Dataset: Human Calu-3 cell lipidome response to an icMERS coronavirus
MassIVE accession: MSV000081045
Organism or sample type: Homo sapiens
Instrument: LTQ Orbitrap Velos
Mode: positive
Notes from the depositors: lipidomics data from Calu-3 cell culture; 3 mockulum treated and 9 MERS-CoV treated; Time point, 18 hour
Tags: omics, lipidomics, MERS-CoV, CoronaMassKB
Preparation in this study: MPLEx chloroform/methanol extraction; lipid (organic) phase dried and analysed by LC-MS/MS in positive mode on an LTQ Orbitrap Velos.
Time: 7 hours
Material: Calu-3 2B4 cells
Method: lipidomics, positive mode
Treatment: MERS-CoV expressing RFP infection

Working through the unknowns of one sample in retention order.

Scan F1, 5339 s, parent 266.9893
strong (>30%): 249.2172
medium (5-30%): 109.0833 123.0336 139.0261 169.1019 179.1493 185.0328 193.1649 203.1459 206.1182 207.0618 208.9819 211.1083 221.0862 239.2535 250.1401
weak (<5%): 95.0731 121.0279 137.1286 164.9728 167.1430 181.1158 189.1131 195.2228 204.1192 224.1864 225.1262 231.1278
Reads as inorganic or metal-containing ion. This scan alone may not settle the call.

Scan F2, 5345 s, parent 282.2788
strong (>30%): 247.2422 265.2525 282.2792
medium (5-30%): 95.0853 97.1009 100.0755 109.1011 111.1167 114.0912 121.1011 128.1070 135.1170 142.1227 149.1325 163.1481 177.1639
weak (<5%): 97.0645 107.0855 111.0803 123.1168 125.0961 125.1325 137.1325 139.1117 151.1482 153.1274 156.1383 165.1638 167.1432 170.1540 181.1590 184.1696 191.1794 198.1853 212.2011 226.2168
Tentatively the lipid FA 18:1 amide (C18H35NO, [M+H]+).
Annotated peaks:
282.2792 = C18H36NO+ (precursor)
265.2525 = C18H33O+ (NH3 lost)
247.2422 = C18H31+ (H2O + NH3 lost)
226.2168 = C14H28NO+ (C4H8 lost)
212.2011 = C13H26NO+ (C5H10 lost)
198.1853 = C12H24NO+ (C6H12 lost)
184.1696 = C11H22NO+ (C7H14 lost)
181.1590 = C12H21O+
170.1540 = C10H20NO+
167.1432 = C11H19O+
165.1638 = C12H21+
156.1383 = C9H18NO+
153.1274 = C10H17O+
151.1482 = C11H19+
149.1325 = C11H17+
142.1227 = C8H16NO+
139.1117 = C9H15O+
137.1325 = C10H17+
135.1170 = C10H15+
128.1070 = C7H14NO+
125.1325 = C9H17+
125.0961 = C8H13O+
123.1168 = C9H15+
121.1011 = C9H13+
114.0912 = C6H12NO+
111.1167 = C8H15+
111.0803 = C7H11O+
109.1011 = C8H13+
107.0855 = C8H11+
100.0755 = C5H10NO+
97.1009 = C7H13+
97.0645 = C6H9O+
95.0853 = C7H11+

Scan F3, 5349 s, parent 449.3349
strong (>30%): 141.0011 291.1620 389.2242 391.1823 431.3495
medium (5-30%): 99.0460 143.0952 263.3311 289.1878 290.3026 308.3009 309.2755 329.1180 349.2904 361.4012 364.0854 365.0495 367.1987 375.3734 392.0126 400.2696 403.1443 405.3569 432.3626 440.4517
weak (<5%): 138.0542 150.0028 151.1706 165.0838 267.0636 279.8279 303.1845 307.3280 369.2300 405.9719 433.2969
Ion formula probably C26H45N2O4+. This scan alone may not settle the call. Much of the strong signal is not assigned to this ion.

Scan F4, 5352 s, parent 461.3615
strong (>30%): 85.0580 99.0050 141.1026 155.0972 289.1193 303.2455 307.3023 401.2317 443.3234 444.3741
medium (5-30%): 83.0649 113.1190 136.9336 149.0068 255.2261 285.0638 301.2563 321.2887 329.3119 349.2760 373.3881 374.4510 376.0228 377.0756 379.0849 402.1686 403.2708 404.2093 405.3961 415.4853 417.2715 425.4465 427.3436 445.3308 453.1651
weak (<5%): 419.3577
Ion formula probably C29H49O4+. This scan alone may not settle the call. Much of the strong signal is not assigned to this ion.

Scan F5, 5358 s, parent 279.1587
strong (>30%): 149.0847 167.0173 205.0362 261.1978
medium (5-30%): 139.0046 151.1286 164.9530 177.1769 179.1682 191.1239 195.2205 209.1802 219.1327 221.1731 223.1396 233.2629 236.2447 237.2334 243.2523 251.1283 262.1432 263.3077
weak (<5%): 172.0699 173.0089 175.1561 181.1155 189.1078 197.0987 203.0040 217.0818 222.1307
The ion is C16H23O4+. This scan alone may not settle the call. Much of the strong signal is not assigned to this ion.

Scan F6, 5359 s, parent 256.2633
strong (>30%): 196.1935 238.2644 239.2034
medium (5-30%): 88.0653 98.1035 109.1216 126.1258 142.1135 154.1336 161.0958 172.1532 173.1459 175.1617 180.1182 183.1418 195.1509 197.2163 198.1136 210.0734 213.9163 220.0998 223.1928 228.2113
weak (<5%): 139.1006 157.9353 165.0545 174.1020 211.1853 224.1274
Ion formula probably C16H34NO+. This scan alone may not settle the call. Much of the strong signal is not assigned to this ion.

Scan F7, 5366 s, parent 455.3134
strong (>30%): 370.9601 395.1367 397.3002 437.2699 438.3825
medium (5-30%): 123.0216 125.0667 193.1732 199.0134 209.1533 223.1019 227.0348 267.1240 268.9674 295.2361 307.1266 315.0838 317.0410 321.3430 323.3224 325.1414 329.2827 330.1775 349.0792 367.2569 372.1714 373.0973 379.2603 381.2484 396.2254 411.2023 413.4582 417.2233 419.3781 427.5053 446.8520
Ion formula probably C27H44NaO4+. This ion alone may not settle the call.

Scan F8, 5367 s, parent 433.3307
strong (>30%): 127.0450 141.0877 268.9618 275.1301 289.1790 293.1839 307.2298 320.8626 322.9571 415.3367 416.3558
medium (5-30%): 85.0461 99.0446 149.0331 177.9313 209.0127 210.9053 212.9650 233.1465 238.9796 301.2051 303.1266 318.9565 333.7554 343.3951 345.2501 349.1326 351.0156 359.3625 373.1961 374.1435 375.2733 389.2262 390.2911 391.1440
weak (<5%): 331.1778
Ion formula probably C27H45O4+. Much of the strong signal is not assigned to this ion.

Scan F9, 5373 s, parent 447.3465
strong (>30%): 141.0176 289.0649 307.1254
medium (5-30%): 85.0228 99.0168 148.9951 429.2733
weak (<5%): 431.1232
Ion formula probably C28H47O4+. This scan alone may not settle the call. Much of the strong signal is not assigned to this ion.

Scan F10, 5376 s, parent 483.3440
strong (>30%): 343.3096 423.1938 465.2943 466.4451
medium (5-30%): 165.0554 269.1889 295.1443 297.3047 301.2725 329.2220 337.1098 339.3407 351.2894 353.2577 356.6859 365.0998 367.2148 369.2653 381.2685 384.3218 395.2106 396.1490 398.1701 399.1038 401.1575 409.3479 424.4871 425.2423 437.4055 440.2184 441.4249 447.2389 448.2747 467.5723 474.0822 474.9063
Ion formula probably C29H48NaO4+. This scan alone may not settle the call.

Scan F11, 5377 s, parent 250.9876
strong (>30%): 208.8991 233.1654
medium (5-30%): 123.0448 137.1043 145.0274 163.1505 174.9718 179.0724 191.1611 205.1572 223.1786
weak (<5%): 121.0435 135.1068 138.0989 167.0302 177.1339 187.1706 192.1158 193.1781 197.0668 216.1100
Reads as inorganic or metal-containing ion. This scan alone may not settle the call.

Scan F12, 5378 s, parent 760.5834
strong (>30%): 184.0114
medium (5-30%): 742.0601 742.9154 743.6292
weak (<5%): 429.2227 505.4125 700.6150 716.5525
The ion is C42H83NO8P+. This scan alone may not settle the call.

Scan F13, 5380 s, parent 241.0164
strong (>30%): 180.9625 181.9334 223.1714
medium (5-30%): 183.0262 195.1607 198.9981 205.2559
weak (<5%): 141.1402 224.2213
Reads as inorganic or metal-containing ion.

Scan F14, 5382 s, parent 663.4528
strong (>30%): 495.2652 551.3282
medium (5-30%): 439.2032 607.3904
Tentatively Tris(2,4-di-tert-butylphenyl)phosphate, CC(C)(C)c1ccc(OP(=O)(Oc2ccc(C(C)(C)C)cc2C(C)(C)C)Oc2ccc(C(C)(C)C)cc2C(C)(C)C)c(C(C)(C)C)c1 (C42H63O4P, [M+H]+).
Ranked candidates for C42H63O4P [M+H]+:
Tris(2,4-di-tert-butylphenyl)phosphate, CC(C)(C)c1ccc(OP(=O)(Oc2ccc(C(C)(C)C)cc2C(C)(C)C)Oc2ccc(C(C)(C)C)cc2C(C)(C)C)c(C(C)(C)C)c1: 0.54
tris(3,5-ditert-butylphenyl) phosphate, CC(C)(C)c1cc(OP(=O)(Oc2cc(C(C)(C)C)cc(C(C)(C)C)c2)Oc2cc(C(C)(C)C)cc(C(C)(C)C)c2)cc(C(C)(C)C)c1: 0.04
none of these: 0.42
Annotated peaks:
607.3904 = C38H56O4P+ (C4H8 lost)
551.3282 = C34H48O4P+
495.2652 = C30H40O4P+
439.2032 = C26H32O4P+

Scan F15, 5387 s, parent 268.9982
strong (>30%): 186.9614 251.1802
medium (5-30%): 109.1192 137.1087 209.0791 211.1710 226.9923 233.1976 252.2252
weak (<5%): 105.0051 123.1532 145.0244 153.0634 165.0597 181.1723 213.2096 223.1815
Likely salt cluster ion: C6H9O6Na4+. This scan alone may not settle the call.
